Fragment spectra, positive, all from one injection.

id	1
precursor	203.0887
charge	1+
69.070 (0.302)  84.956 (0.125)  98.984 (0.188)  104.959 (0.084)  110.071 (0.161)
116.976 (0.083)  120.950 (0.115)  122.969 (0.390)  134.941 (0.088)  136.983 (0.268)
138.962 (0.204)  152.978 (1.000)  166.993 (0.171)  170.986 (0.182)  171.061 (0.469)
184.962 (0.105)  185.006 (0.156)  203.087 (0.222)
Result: Precursor loses CH4O to 171.061. Retention 226 s.

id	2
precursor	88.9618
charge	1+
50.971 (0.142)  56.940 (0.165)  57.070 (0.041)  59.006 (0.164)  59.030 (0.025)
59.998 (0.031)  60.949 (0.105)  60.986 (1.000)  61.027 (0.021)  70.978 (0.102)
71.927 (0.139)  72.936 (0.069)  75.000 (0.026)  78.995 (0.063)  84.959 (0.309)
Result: Likely inorganic or metal-containing ion. Retention 255 s.

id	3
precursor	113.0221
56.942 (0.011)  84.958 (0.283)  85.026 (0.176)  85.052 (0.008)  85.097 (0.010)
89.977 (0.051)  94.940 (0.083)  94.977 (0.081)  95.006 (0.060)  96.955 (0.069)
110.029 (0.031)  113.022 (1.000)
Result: Best ion formula, uncertain: C5H5O3+. This scan alone may not settle the call. Retention 257 s.

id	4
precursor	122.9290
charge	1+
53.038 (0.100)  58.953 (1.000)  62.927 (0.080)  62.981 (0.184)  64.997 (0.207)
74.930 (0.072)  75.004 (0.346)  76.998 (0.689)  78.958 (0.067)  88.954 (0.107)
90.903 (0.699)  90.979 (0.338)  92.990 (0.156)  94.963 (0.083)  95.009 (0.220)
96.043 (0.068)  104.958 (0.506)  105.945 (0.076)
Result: Likely inorganic or metal-containing ion. Retention 264 s.

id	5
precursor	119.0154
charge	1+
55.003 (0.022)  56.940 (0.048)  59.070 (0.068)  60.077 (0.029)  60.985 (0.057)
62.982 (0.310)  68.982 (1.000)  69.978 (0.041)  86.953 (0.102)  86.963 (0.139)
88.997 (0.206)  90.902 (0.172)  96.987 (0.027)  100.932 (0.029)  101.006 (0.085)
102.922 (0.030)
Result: Likely inorganic or metal-containing ion. Retention 278 s.

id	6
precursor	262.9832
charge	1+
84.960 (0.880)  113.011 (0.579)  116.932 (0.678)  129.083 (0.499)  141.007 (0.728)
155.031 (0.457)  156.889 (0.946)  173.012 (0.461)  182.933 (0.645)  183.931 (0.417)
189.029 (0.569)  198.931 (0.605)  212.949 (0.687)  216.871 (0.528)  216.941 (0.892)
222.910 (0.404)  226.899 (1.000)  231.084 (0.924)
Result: Precursor loses C2H6O to 216.941. Retention 298 s.

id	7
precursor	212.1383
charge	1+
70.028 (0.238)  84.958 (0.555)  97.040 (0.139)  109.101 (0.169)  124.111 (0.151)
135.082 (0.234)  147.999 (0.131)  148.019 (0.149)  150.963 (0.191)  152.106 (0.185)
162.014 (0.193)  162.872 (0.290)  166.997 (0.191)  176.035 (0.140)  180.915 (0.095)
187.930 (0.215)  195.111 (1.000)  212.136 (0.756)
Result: Precursor loses NH3 to 195.111. Retention 318 s.

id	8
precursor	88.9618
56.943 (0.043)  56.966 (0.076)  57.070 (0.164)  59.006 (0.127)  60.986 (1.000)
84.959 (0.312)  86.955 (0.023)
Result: Likely inorganic or metal-containing ion. Retention 323 s.

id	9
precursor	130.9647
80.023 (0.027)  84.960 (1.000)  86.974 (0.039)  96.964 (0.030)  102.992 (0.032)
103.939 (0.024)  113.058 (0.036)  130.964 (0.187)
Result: Likely inorganic or metal-containing ion. This scan alone may not settle the call. Retention 328 s.

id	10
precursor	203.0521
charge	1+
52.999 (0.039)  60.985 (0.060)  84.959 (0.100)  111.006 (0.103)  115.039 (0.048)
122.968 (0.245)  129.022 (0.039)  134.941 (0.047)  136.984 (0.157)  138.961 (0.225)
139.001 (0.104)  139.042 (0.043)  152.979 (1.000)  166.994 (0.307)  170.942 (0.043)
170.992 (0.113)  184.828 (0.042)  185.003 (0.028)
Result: Best ion formula, uncertain: C8H11O6+. This ion alone may not settle the call. Much of the strong signal is not assigned to this ion. Retention 338 s.

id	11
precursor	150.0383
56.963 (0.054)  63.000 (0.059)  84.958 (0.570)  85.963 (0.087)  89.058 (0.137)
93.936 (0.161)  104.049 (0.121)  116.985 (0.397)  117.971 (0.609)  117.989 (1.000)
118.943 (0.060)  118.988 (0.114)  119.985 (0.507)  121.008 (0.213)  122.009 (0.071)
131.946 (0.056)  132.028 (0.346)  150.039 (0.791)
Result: Precursor loses H2O to 132.028. Retention 348 s.

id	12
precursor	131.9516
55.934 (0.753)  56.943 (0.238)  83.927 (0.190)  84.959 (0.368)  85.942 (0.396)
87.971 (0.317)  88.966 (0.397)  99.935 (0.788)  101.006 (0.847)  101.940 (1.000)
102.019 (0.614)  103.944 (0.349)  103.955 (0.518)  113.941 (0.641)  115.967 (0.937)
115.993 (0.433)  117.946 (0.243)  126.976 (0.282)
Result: Likely inorganic or metal-containing ion. This scan alone may not settle the call. Retention 363 s.

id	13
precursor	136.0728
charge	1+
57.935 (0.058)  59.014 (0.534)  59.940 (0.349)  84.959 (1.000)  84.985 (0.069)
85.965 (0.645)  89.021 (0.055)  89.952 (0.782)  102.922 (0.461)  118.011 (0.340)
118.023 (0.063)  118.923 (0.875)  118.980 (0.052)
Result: Composition C6H11NNaO+; not identified further. This ion alone may not settle the call. Much of the strong signal is not assigned to this ion. Retention 370 s.

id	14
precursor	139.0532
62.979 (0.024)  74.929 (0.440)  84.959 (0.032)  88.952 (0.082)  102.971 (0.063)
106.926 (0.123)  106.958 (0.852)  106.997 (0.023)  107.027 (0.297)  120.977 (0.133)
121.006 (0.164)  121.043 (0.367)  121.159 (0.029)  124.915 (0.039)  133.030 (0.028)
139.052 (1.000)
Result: Precursor loses H2O to 121.043, CH4O to 107.027. Retention 383 s.

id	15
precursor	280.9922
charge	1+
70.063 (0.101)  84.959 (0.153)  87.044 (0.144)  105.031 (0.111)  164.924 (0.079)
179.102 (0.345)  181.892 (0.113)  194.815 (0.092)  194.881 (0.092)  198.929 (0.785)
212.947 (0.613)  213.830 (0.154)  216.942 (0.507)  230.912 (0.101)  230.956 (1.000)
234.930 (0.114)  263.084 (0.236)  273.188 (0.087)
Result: Likely inorganic or metal-containing ion. This scan alone may not settle the call. Retention 385 s.

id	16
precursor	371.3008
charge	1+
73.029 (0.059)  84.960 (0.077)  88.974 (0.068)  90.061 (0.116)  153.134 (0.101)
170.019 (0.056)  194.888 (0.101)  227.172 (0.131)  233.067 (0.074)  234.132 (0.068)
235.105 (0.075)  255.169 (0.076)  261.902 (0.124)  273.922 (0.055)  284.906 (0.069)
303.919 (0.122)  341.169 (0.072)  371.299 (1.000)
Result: No annotation. Retention 401 s.

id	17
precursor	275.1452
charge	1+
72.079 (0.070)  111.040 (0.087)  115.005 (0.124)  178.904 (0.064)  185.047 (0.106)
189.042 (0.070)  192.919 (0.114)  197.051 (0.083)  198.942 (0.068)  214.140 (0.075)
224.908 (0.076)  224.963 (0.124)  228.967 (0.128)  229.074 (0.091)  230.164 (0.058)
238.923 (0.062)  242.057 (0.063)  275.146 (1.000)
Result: No confident match or formula. Retention 403 s.

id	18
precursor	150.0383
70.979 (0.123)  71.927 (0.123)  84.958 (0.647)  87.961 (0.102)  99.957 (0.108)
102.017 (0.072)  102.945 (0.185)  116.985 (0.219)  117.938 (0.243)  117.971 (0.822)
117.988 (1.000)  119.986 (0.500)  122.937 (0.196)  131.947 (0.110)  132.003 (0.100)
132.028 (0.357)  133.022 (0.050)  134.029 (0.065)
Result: Precursor loses H2O to 132.028. Retention 409 s.

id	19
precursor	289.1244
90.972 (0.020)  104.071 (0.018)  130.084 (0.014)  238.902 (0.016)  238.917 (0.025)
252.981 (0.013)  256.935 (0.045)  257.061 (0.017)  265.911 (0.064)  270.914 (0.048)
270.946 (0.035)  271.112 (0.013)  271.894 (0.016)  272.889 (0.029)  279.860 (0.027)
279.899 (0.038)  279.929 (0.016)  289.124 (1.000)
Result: Precursor loses H2O to 271.112. Retention 411 s.

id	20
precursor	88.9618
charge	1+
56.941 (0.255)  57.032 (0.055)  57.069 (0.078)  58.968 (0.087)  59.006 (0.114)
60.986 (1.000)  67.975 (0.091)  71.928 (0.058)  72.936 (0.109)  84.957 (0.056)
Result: Likely inorganic or metal-containing ion. Retention 460 s.

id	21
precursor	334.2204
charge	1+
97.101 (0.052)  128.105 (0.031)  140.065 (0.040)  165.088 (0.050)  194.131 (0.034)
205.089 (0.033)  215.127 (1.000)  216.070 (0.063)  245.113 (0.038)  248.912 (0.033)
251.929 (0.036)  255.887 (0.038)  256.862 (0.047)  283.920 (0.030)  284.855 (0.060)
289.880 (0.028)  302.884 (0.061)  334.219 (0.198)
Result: Tentative formulas, best first: C16H32NO6+, score 0.15. Retention 460 s.

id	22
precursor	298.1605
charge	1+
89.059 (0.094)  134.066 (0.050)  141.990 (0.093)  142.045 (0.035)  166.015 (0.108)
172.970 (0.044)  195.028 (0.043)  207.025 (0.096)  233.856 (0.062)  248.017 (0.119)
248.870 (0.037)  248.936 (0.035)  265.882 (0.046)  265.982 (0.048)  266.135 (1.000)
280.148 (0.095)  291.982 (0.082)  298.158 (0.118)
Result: Precursor loses CH4O to 266.135. Retention 464 s.

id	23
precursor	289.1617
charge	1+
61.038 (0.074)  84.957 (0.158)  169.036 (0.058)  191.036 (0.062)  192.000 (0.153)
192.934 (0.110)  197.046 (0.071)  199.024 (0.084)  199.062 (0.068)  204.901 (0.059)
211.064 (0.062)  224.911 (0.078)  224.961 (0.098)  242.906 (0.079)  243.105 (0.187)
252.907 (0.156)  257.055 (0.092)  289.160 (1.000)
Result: Unassigned. Retention 474 s.

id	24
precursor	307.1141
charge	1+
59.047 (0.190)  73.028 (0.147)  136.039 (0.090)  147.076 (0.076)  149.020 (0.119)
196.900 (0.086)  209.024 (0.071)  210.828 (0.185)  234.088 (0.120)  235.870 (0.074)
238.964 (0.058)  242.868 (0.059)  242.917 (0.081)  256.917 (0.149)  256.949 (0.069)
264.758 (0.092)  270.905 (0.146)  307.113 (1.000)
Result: No annotation. Retention 480 s.

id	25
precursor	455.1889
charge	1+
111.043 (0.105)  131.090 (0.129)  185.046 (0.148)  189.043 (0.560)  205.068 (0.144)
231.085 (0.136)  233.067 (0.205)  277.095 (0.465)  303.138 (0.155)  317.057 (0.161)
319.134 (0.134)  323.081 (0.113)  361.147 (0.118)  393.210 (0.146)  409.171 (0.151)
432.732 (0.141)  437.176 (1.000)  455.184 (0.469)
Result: Precursor loses H2O to 437.176. Retention 483 s.

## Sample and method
Species: Mus musculus
MS platform: 6545 Q-TOF LC/MS
Study design: Bronchoalveolar lavage fluid from mice with or without induced acute respiratory distress syndrome (ARDS) was profiled by untargeted LC-MS/MS. ARDS mice received sham, LPS, or engineered extracellular vesicles (IL4 or IL10) treatments, compared with healthy controls.
Material: bronchoalveolar lavage fluid
Health: ARDS
Latitude and longitude as deposited: 40.00 N, 83.02 W
Treatment: ARDS, LPS
Extract: chloroform-methanol-water (1:3:1)
Title: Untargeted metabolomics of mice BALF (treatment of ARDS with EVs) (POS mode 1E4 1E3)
